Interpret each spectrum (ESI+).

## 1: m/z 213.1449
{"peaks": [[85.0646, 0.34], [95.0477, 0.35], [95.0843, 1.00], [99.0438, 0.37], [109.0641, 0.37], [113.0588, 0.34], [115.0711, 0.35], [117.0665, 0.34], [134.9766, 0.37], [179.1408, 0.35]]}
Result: No annotation. Eluted at 1473 s.

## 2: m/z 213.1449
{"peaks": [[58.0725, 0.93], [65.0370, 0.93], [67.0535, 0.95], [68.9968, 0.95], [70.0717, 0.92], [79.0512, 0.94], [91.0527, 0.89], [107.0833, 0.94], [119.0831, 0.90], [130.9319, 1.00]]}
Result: Unknown. Eluted at 1474 s.

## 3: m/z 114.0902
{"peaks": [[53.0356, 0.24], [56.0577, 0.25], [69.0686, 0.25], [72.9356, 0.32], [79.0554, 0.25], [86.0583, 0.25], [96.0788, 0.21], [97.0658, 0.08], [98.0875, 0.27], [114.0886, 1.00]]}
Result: Losses from the precursor: H2O to 96.0788, C2H4 to 86.0583, CH3NO to 69.0686. Fragments with one fitting formula: 86.0583 C4H8NO+, 69.0686 C5H9+. Eluted at 1476 s.

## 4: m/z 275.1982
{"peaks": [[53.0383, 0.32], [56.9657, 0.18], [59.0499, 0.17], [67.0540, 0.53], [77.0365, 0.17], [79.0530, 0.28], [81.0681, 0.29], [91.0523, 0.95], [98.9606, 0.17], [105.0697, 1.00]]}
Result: Composition C18H27O2+; not identified further. A better scan would help confirm this. Much of the strong signal is not assigned to this ion. Eluted at 1478 s.

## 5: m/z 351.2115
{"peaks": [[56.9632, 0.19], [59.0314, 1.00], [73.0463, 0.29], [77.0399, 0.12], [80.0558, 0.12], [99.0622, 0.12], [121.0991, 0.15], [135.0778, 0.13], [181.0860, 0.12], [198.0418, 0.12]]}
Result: Best ion formula, uncertain: C18H32NaO5+. This spectrum alone may not be enough to confirm it. Much of the strong signal is not assigned to this ion. Eluted at 1479 s.

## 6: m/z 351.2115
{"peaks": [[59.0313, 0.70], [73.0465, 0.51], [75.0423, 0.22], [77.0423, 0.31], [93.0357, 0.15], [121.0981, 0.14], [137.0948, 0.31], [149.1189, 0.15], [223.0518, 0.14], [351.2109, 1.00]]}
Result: Unknown. Eluted at 1482 s.

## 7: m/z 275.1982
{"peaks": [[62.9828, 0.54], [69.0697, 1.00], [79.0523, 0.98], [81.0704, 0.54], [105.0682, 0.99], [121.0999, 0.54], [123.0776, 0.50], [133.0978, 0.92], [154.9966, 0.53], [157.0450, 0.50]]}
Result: Composition C18H27O2+; not identified further. Much of the strong signal is not assigned to this ion. Eluted at 1483 s.

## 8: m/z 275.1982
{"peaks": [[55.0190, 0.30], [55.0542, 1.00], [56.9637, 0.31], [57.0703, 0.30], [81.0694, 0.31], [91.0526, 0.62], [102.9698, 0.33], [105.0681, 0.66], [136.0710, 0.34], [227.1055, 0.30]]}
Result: Ion C18H27O2+, likely [M+H]+ of C18H26O2; structure open. (p = 0.71). Eluted at 1484 s.
Peaks: m/z 105.0681 C8H9+ loss of C10H18O2 | m/z 91.0526 C7H7+ loss of C11H20O2 | m/z 81.0694 C6H9+ loss of C12H18O2 | m/z 57.0703 C4H9+ | m/z 55.0542 C4H7+

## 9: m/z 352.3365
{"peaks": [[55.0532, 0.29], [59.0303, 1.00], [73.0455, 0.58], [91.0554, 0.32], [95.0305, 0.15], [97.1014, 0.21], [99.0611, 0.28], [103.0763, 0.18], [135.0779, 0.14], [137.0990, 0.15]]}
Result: Fragments with one fitting formula: 97.1014 C7H13+, 55.0532 C4H7+. Eluted at 1484 s.

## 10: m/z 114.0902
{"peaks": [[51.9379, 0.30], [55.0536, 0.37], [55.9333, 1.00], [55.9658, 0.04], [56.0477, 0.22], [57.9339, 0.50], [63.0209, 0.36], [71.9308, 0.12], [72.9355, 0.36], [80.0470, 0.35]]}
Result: Best ion formula, uncertain: C6H12NO+. A better scan would help confirm this. Much of the strong signal is not assigned to this ion. Eluted at 1488 s.

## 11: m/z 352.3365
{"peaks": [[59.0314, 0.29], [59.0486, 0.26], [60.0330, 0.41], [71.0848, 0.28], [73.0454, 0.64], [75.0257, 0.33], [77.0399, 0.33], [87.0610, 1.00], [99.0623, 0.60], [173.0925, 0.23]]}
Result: Fragments with one fitting formula: 71.0848 C5H11+, 59.0486 C3H7O+. Eluted at 1489 s.

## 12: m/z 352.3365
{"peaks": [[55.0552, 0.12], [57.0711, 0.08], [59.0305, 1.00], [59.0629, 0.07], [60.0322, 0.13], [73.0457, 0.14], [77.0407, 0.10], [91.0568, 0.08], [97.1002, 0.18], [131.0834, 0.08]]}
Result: Fragments with one fitting formula: 97.1002 C7H13+. Eluted at 1489 s.

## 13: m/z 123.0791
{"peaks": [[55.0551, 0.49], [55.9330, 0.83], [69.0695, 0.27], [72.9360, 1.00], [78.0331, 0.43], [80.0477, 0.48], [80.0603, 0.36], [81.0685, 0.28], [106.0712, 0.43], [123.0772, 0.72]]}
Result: Losses from the precursor: C2H2O to 81.0685. Fragments with one fitting formula: 81.0685 C6H9+, 78.0331 C5H4N+, 69.0695 C5H9+. Eluted at 1490 s.

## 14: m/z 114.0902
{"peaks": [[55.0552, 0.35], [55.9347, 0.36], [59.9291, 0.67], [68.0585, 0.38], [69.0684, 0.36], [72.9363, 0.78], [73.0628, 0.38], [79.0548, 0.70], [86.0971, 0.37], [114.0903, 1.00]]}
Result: Composition C6H12NO+; not identified further. A better scan would help confirm this. Much of the strong signal is not assigned to this ion. Eluted at 1494 s.

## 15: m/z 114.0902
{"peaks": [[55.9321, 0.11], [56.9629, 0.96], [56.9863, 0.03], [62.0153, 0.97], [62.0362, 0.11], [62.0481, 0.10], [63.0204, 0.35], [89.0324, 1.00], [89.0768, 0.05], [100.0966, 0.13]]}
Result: Composition C6H12NO+; not identified further. A better scan would help confirm this. Much of the strong signal is not assigned to this ion. Eluted at 1495 s.

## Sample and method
Species: Brachypodium distachyon
MS platform: 6520 Quadrupole Time-of-Flight LC/MS
Material: plant growth solution
Strain: Bd21 and SBW25
Dataset: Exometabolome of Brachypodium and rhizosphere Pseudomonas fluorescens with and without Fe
